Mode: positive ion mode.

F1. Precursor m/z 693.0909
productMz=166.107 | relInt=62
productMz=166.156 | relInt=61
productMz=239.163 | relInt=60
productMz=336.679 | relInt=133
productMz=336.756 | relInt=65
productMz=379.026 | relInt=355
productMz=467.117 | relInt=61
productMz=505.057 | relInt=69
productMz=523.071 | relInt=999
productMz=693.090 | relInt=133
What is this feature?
[M+Na]+ of C27H26O20; a weak lead is O=C(O)CC(C(=O)OC1C(CO)OC(OC(=O)c2cc(O)c(O)c(O)c2)C(O)C1O)C1c2c(cc(O)c(O)c2O)C(=O)OC1C(=O)O or something close to it. Another ion of the same compound would help confirm this. Estimated probability 0.51. It comes off at 3.1 min.
Peak assignments: 693.090 C27H26NaO20+ (precursor); 505.057 C20H18NaO14+ (C7H8O6 lost)

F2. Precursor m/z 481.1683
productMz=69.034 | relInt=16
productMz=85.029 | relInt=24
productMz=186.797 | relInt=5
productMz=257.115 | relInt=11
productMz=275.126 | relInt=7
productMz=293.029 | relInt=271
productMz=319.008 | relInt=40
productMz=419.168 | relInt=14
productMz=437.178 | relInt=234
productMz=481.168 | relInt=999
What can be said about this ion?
The ion is C21H30NaO11+. A better scan would help confirm this. It comes off at 3.4 min.

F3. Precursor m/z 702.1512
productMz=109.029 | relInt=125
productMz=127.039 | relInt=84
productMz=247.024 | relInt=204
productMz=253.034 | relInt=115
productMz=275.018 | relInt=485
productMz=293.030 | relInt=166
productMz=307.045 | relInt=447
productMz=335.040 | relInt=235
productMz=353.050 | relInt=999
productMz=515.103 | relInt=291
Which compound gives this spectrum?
[M+NH4]+ of C28H28O20; a weak lead is COC(=O)C1OC(=O)c2cc(O)c(O)c(O)c2C1C(CC(=O)O)C(=O)OC1C(CO)OC(OC(=O)c2cc(O)c(O)c(O)c2)C(O)C1O or something close to it. Likely class: Saccharolipids. Estimated probability 0.52. It comes off at 3.7 min.
Peak assignments: 515.103 C21H23O15+ (C7H9NO5 lost); 353.050 C15H13O10+; 335.040 C15H11O9+; 307.045 C14H11O8+; 293.030 C13H9O8+; 275.018 C13H7O7+; 253.034 C11H9O7+; 247.024 C12H7O6+; 109.029 C6H5O2+

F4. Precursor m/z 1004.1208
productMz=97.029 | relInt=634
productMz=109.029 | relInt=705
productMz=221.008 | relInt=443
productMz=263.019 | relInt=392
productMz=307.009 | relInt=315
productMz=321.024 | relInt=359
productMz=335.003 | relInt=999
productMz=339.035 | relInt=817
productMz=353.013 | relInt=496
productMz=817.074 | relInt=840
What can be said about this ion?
By mass alone: 109.029 C6H5O2+, 97.029 C5H5O2+. It comes off at 3.9 min.

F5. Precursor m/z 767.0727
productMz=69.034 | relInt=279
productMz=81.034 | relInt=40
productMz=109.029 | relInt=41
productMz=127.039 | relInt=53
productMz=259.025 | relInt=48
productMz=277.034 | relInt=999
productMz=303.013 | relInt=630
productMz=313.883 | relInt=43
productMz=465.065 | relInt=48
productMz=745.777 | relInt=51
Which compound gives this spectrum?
Best ion formula, uncertain: C34H23O21+. Likely class: Tannins. Estimated probability 0.60. It comes off at 4.0 min.
Peak assignments: 277.034 C13H9O7+; 259.025 C13H7O6+; 109.029 C6H5O2+; 81.034 C5H5O+; 69.034 C4H5O+

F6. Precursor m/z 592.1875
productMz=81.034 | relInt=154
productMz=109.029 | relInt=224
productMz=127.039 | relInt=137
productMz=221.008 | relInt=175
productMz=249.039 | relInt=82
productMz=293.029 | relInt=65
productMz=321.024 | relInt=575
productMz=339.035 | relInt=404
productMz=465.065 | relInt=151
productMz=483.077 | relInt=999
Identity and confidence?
Ion C24H34NO16+, likely [M+NH4]+ of C24H30O16; structure open. Estimated probability 0.89. It comes off at 4.1 min.
Peak assignments: 339.035 C14H11O10+; 321.024 C14H9O9+; 293.029 C13H9O8+; 249.039 C12H9O6+; 109.029 C6H5O2+; 81.034 C5H5O+

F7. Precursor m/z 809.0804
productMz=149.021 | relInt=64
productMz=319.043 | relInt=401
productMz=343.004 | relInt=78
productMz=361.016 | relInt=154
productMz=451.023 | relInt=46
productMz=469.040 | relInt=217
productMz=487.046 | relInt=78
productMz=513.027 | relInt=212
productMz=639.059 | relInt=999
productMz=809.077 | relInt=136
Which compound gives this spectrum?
[M+Na]+ of C34H26O22; a weak lead is O=C(OC1OC2COC(=O)c3cc(O)c(O)c(O)c3-c3c(cc(O)c(O)c3O)C(=O)OC(C2O)C1OC(=O)c1cc(O)c(O)c(O)c1)c1cc(O)c(O)c(O)c1 or something close to it. Likely class: Tannins. Estimated probability 0.52. It comes off at 4.2 min.
Peak assignments: 809.077 C34H26NaO22+ (precursor); 513.027 C21H14NaO14+; 451.023 C11H15O19+; 361.016 C14H10NaO10+; 319.043 C13H12NaO8+; 149.021 C6H6NaO3+

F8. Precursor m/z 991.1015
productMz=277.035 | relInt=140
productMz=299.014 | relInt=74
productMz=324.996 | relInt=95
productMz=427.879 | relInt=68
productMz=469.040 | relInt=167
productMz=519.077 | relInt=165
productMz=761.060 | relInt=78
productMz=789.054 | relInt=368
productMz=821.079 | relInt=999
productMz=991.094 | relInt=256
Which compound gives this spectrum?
Ion C42H32NaO27+, likely [M+Na]+ of C42H32O27; structure open. Estimated probability 0.74. It comes off at 4.3 min.
Chance of each structure for C42H32O27 [M+Na]+: COC1OC2COC(=O)c3cc(O)c(O)c(O)c3-c3c(cc(O)c(O)c3O)C(=O)OC2C(OC(=O)c2cc(O)c(O)c(O)c2)C1OC(=O)c1cc(O)c(O)c(O)c1Oc1cc(C(=O)O)cc(O)c1O, p=13%; C=C1OC(C(=O)O)C(C(=CC(=O)O)C(=O)OC2C3COC(=O)c4cc(O)c(O)c(O)c4-c4c(cc(O)c(O)c4O)C(=O)OC2C(O)C(OC(=O)c2cc(O)c(O)c(O)c2)O3)c2c1cc(O)c(O)c2O, p=6%; O=COCC1C(=O)OC2C3COC(=O)c4cc(O)c(O)c(O)c4-c4c(cc(O)c(O)c4O)C(=O)COC2C(OC(=O)c2cc(O)c(O)c4c2C1C(O)C(=O)O4)C(OC(=O)c1cc(O)c(O)c(O)c1)O3, p=3%; something else, p=78%
Peak assignments: 991.094 C42H32NaO27+ (precursor); 821.079 C35H26NaO22+ (C7H6O5 lost); 277.035 C13H9O7+

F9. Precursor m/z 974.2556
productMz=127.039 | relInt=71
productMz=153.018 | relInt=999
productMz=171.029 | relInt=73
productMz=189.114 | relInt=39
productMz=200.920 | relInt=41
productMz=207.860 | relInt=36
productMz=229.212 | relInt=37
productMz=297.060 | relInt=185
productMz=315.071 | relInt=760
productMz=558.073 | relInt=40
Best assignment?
Ion C44H48NO24+, likely [2M+NH4]+ of C22H22O12; structure open. Another ion of the same compound would help confirm this. Estimated probability 0.73. It comes off at 4.3 min.
Peak assignments: 558.073 C21H20NO17+; 315.071 C13H15O9+; 297.060 C13H13O8+; 171.029 C7H7O5+; 153.018 C7H5O4+

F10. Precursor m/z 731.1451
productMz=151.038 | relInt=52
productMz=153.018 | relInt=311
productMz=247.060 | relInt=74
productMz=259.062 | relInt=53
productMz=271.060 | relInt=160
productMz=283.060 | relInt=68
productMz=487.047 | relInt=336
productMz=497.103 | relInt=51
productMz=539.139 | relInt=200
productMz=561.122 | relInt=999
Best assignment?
Ion C31H32NaO19+, likely [M+Na]+ of C31H32O19; structure open. Another ion of the same compound would help confirm this. Estimated probability 0.88. It comes off at 4.5 min.
Peak assignments: 487.047 C20H16NaO13+; 283.060 C16H11O5+; 271.060 C15H11O5+; 259.062 C14H11O5+; 247.060 C13H11O5+; 153.018 C7H5O4+; 151.038 C8H7O3+

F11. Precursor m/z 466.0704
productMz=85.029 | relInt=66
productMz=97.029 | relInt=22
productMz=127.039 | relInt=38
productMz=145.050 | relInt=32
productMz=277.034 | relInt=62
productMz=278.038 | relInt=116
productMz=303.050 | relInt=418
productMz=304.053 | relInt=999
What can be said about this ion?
Best ion formula, uncertain: C20H17O13+. What was isolated is the M+1 isotope of that ion. It comes off at 4.5 min.

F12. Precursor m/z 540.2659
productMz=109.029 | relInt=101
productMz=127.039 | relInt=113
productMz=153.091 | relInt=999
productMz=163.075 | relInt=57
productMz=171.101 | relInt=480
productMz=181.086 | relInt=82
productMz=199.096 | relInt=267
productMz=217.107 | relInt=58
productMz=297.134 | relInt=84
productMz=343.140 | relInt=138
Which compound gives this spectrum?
Best ion formula, uncertain: C23H42NO13+. Another ion of the same compound would help confirm this. Estimated probability 0.75. It comes off at 4.9 min.
Peak assignments: 297.134 C15H21O6+; 217.107 C10H17O5+; 199.096 C10H15O4+; 181.086 C10H13O3+; 171.101 C9H15O3+; 163.075 C10H11O2+; 153.091 C9H13O2+; 109.029 C6H5O2+

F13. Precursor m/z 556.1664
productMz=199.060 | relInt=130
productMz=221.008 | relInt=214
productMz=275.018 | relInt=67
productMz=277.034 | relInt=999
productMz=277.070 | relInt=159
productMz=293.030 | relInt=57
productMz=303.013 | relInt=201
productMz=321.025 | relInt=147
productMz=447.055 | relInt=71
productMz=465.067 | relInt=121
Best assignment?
Best ion formula, uncertain: C24H30NO14+. A better scan would help confirm this. Estimated probability 0.71. It comes off at 5.0 min.
Peak assignments: 321.025 C14H9O9+; 293.030 C13H9O8+; 277.070 C14H13O6+; 277.034 C13H9O7+; 275.018 C13H7O7+; 199.060 C9H11O5+

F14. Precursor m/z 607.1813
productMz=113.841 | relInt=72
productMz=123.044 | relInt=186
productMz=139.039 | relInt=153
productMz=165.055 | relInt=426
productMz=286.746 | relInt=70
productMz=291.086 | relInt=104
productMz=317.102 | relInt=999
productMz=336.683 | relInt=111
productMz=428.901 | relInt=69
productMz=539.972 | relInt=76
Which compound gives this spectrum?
Best ion formula, uncertain: C30H32NaO12+. Another ion of the same compound would help confirm this. Estimated probability 0.71. It comes off at 5.0 min.
Peak assignments: 317.102 C17H17O6+; 291.086 C15H15O6+; 165.055 C9H9O3+; 139.039 C7H7O3+; 123.044 C7H7O2+

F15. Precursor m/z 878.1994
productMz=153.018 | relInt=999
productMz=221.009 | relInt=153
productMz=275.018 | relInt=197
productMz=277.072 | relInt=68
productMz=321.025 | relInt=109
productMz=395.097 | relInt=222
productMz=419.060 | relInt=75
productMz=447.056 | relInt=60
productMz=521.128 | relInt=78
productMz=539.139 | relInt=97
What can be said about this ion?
Ion C38H40NO23+, likely [M+NH4]+ of C38H36O23; structure open. Estimated probability 0.80. It comes off at 5.1 min.
Peak assignments: 539.139 C24H27O14+; 521.128 C24H25O13+; 447.056 C20H15O12+; 419.060 C19H15O11+; 395.097 C18H19O10+; 321.025 C14H9O9+; 277.072 C14H13O6+; 275.018 C13H7O7+; 153.018 C7H5O4+

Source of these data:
Sample origin: Cunonia capensis
Acquired on: Orbitrap Fusion
Material: leaf
Setting: botanical garden, adult live plants
Dataset: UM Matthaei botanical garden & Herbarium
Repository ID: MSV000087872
